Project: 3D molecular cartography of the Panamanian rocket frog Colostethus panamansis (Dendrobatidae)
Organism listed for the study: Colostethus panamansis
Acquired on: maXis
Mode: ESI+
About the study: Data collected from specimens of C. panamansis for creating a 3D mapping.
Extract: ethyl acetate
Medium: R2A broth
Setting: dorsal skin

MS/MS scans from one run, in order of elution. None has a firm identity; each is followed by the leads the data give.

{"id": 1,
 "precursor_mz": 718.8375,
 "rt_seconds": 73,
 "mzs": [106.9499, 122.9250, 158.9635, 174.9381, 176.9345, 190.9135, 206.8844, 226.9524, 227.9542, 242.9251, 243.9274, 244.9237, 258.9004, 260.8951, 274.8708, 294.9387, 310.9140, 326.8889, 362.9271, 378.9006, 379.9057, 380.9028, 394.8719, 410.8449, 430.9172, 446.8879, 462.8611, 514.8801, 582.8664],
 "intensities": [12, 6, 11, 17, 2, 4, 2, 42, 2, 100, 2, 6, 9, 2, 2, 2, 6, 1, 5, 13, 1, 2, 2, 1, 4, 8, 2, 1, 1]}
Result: Reads as salt cluster ion (C10H10O20Na10K+). (p = 0.83)

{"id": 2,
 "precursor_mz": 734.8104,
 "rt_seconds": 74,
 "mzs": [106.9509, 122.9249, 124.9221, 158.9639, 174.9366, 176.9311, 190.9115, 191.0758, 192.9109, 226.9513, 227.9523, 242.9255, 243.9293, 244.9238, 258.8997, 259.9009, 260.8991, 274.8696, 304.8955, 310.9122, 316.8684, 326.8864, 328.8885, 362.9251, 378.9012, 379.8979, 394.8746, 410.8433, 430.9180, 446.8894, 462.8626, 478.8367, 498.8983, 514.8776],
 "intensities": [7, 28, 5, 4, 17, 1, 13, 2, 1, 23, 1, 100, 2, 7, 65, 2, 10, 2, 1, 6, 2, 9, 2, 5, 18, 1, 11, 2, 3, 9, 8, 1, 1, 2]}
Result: Reads as salt cluster ion (C10O10F15Na4K2+). (p = 0.88)

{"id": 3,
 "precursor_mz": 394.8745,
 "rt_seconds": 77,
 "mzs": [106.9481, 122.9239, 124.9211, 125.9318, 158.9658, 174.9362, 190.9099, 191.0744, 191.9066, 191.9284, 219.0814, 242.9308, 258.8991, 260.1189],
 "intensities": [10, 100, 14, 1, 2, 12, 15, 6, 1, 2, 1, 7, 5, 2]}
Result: Likely inorganic or metal-containing ion. (p = 0.80)

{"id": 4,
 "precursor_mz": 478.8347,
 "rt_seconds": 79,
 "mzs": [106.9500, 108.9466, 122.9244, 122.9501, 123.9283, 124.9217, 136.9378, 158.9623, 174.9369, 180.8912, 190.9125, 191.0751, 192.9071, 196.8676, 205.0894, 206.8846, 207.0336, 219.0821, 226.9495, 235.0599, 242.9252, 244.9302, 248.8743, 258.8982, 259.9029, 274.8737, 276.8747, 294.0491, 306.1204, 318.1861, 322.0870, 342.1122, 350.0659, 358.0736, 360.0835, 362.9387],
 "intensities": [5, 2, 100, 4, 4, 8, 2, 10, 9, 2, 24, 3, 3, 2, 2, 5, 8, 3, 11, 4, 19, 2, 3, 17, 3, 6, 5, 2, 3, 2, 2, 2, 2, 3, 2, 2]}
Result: Likely inorganic or metal-containing ion. (p = 0.80)

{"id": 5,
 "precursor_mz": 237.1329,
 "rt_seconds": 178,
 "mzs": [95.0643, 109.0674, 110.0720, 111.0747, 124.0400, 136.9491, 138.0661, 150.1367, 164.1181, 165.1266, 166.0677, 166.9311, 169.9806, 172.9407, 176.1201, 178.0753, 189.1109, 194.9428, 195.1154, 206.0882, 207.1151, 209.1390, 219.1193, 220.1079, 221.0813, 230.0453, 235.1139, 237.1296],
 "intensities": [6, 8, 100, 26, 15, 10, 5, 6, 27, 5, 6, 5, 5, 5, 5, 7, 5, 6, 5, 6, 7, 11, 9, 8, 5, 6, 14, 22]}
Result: Precursor loses CO to 209.1390. Best ion formula, uncertain: C11H17N4O2+. (p = 0.58).
Possible structures for C11H18N4O3 [M+H-H2O]+ (probability): histidyl-dl-valine, CC(C)C(NC(=O)C(N)Cc1cnc[nH]1)C(=O)O 0.21; other 0.79

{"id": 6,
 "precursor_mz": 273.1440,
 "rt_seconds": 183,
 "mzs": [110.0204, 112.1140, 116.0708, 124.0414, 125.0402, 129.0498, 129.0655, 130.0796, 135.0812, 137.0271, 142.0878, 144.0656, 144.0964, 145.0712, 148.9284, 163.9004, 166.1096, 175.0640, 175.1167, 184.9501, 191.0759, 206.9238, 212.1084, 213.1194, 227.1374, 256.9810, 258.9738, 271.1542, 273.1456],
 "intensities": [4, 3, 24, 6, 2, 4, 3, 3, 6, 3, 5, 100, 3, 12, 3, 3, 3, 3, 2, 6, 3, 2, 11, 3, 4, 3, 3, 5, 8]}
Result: Best ion formula, uncertain: C12H21N2O5+. (p = 0.60)

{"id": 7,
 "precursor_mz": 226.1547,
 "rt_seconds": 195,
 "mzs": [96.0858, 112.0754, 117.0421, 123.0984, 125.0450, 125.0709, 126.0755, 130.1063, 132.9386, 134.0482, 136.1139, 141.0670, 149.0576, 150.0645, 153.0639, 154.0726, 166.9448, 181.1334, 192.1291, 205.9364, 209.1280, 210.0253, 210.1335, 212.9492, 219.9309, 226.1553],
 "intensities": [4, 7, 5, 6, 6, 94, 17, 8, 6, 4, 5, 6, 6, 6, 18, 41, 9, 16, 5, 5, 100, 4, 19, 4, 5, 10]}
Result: Precursor loses NH3 to 209.1280, CH3NO to 181.1334. Likely formula C11H19N3O2 ([M+H]+, ion C11H20N3O2+). This scan alone may not settle the call. (p = 0.79)

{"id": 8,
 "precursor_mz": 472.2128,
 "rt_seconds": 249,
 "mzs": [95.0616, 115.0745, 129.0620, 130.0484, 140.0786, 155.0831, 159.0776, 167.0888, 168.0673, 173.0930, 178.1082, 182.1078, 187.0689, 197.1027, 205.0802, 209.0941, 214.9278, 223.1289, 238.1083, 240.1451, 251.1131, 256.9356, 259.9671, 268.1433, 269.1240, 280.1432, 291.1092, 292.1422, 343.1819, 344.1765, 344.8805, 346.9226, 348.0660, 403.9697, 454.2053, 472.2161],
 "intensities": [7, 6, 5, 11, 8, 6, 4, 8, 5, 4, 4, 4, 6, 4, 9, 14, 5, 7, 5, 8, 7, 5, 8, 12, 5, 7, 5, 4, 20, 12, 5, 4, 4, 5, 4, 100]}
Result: Precursor loses H2O to 454.2053. Fragments with one fitting formula: 95.0616 C5H7N2+.

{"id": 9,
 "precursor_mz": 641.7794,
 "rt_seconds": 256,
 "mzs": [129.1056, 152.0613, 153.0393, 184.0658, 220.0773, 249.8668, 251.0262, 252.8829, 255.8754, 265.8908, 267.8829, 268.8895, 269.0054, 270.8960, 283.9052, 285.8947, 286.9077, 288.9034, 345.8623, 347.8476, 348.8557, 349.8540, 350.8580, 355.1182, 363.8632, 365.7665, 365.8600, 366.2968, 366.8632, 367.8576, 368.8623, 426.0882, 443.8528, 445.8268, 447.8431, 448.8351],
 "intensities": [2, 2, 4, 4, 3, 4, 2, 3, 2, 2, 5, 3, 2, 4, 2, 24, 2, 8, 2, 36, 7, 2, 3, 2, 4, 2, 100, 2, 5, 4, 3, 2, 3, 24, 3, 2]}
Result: Likely inorganic or metal-containing ion. (p = 0.80)

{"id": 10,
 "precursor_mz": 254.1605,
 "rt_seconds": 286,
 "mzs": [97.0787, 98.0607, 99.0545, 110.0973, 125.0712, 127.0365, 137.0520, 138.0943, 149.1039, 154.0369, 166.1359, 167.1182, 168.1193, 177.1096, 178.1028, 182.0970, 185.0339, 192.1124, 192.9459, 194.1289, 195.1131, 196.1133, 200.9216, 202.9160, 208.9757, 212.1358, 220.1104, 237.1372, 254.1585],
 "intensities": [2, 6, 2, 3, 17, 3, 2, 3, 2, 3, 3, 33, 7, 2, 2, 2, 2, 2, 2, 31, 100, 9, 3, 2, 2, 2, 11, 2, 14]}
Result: Tentatively Verpacamide A, NC(N)=NCCCC1NC(=O)C2CCCN2C1=O or a related isomer (C11H19N5O2, [M+H]+). (p = 0.58).
Possible structures for C11H19N5O2 [M+H]+ (probability): Verpacamide A, NC(N)=NCCCC1NC(=O)C2CCCN2C1=O 0.58; other 0.42

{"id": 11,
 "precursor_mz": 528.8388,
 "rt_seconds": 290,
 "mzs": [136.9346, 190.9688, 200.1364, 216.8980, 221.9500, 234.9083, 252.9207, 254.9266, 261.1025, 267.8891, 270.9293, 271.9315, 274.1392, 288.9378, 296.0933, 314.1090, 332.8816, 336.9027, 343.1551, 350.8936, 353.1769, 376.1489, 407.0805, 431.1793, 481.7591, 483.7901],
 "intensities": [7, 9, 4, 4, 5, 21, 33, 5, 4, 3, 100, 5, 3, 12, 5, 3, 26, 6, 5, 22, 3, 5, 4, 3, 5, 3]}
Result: Likely inorganic or metal-containing ion. (p = 0.80)

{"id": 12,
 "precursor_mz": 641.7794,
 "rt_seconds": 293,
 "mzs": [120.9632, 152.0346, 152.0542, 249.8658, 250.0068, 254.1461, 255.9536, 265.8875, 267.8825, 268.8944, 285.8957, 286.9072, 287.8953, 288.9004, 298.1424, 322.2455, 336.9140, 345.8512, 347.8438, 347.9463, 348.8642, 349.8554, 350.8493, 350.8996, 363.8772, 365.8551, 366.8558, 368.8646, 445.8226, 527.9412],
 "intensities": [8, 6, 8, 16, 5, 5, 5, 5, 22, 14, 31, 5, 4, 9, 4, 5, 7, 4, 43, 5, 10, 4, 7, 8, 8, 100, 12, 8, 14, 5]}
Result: Likely inorganic or metal-containing ion. (p = 0.80)

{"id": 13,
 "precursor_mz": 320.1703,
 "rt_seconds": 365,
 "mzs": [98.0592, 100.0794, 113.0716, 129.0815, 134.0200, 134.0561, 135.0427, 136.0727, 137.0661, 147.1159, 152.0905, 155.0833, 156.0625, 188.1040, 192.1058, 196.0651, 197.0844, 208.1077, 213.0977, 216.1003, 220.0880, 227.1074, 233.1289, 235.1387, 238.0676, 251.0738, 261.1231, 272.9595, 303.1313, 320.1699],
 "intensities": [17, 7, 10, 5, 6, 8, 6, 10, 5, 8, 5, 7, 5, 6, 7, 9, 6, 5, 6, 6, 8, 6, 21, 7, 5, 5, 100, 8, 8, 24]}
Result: Tentatively N=C(N)NCCCC1NC(=O)C(Cc2ccc(O)cc2)NC1=O or a related isomer (C15H21N5O3, [M+H]+). This scan alone may not settle the call. (p = 0.58).
Possible structures for C15H21N5O3 [M+H]+ (probability): N=C(N)NCCCC1NC(=O)C(Cc2ccc(O)cc2)NC1=O 0.58; other 0.42

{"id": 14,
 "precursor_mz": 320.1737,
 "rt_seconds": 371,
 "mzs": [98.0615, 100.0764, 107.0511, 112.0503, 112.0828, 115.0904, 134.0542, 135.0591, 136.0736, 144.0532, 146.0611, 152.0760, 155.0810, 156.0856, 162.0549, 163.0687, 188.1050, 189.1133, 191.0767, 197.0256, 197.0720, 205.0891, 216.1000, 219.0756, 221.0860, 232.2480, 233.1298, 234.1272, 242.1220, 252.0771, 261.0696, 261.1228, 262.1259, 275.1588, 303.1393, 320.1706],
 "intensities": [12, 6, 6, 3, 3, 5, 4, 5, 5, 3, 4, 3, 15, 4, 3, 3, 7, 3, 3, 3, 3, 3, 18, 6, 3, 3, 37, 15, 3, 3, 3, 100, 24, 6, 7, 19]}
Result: Fragment formulas: 261.1228 C14H17N2O3+, 233.1298 C13H17N2O2+, 155.0810 C7H11N2O2+, 98.0615 C5H8NO+. Tentatively N=C(N)NCCCC1NC(=O)C(Cc2ccc(O)cc2)NC1=O or a related isomer (C15H21N5O3, [M+H]+). (p = 0.64).
Possible structures for C15H21N5O3 [M+H]+ (probability): N=C(N)NCCCC1NC(=O)C(Cc2ccc(O)cc2)NC1=O 0.64; other 0.36

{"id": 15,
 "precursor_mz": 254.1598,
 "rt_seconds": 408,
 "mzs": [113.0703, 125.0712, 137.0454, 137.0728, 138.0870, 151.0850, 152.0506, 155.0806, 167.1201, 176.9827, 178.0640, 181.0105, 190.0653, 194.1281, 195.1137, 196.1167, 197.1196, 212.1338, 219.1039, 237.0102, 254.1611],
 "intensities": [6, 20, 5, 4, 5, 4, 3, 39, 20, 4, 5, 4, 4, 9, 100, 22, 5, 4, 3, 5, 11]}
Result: Best ion formula, uncertain: C11H20N5O2+. This scan alone may not settle the call. (p = 0.73).
Possible structures for C11H19N5O2 [M+H]+ (probability): Verpacamide A, NC(N)=NCCCC1NC(=O)C2CCCN2C1=O 0.41; other 0.59

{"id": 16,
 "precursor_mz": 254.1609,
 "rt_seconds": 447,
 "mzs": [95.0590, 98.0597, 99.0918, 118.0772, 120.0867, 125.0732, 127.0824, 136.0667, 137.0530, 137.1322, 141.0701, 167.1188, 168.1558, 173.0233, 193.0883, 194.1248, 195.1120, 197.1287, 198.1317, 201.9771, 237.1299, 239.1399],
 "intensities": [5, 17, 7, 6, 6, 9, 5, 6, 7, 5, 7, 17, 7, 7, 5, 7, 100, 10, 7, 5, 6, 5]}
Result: Fragments with one fitting formula: 99.0918 C5H11N2+. Candidate ion formulas, none certain: C11H20N5O2+ (58% of fragment height).
